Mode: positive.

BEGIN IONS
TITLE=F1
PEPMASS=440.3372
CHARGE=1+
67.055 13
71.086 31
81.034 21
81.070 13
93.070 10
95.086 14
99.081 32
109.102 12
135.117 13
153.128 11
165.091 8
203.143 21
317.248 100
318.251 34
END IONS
Small ions: 153.128 C10H17O+, 135.117 C10H15+, 109.102 C8H13+, 99.081 C6H11O+, 95.086 C7H11+, 93.070 C7H9+, 81.070 C6H9+, 81.034 C5H5O+, 71.086 C5H11+, 67.055 C5H7+. RT = 5.6 min

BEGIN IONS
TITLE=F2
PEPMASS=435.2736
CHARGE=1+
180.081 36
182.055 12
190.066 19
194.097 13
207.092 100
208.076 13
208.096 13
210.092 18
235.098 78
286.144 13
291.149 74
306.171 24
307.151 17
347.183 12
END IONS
Ion formula probably C23H40NaO6+. A better scan would help confirm this. Some main peaks are unassigned, so the spectrum may be mixed. RT = 5.6 min

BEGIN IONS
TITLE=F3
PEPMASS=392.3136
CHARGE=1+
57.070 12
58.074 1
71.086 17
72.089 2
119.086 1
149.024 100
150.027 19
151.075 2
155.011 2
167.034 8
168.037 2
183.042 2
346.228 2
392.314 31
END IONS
Composition C22H43NNaO3+; not identified further. This ion alone may not settle the call. RT = 5.7 min

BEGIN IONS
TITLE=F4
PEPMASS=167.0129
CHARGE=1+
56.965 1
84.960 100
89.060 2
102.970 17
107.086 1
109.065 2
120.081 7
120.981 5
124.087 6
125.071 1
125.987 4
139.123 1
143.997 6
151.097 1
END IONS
Reads as inorganic or metal-containing ion. RT = 5.7 min

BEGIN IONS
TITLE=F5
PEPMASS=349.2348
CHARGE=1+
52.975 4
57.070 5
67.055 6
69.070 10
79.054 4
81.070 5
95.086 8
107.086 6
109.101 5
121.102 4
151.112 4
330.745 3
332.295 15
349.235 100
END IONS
Ion formula probably C19H34NaO4+. This ion alone may not settle the call. RT = 5.7 min.
Assigned peaks: m/z 57.070 C4H9+ | m/z 67.055 C5H7+ | m/z 69.070 C5H9+ | m/z 79.054 C6H7+ | m/z 81.070 C6H9+ | m/z 95.086 C7H11+ | m/z 107.086 C8H11+ | m/z 109.101 C8H13+ | m/z 121.102 C9H13+ | m/z 151.112 C10H15O+ | m/z 349.235 C19H34NaO4+ precursor

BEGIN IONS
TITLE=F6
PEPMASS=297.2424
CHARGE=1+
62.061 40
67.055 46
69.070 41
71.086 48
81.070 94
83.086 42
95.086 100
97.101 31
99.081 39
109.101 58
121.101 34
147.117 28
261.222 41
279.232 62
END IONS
A weak lead: FA 18:1;O2, C18H34O4, [M+H-H2O]+. RT = 5.7 min.
Assigned peaks: m/z 67.055 C5H7+ | m/z 69.070 C5H9+ | m/z 71.086 C5H11+ | m/z 81.070 C6H9+ | m/z 83.086 C6H11+ | m/z 95.086 C7H11+ | m/z 97.101 C7H13+ | m/z 99.081 C6H11O+ | m/z 109.101 C8H13+ | m/z 121.101 C9H13+ | m/z 147.117 C11H15+ | m/z 261.222 C18H29O+ (loss of 2 H2O) | m/z 279.232 C18H31O2+ (loss of H2O)

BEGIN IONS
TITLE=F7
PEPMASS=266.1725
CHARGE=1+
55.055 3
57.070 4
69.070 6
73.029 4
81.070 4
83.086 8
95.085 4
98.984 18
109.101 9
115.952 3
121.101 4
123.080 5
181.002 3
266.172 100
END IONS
Ion C13H25NNaO3+, likely [M+Na]+ of C13H25NO3; structure open. This ion alone may not settle the call. RT = 5.7 min.
Assigned peaks: m/z 55.055 C4H7+ | m/z 57.070 C4H9+ | m/z 69.070 C5H9+ | m/z 73.029 C3H5O2+ | m/z 81.070 C6H9+ | m/z 83.086 C6H11+ | m/z 95.085 C7H11+ | m/z 109.101 C8H13+ | m/z 121.101 C9H13+ | m/z 123.080 C8H11O+ | m/z 266.172 C13H25NNaO3+ precursor

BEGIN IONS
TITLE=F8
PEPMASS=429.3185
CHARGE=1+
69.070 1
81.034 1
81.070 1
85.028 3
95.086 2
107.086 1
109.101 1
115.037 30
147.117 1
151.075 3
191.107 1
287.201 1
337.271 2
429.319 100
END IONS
Ion C22H46NaO6+, likely [M+Na]+ of C22H46O6; structure open. RT = 5.7 min.
Assigned peaks: m/z 69.070 C5H9+ | m/z 85.028 C4H5O2+ | m/z 95.086 C7H11+ | m/z 115.037 C3H8NaO3+ | m/z 151.075 C9H11O2+ | m/z 337.271 C19H38NaO3+ (loss of C3H8O3) | m/z 429.319 C22H46NaO6+ precursor
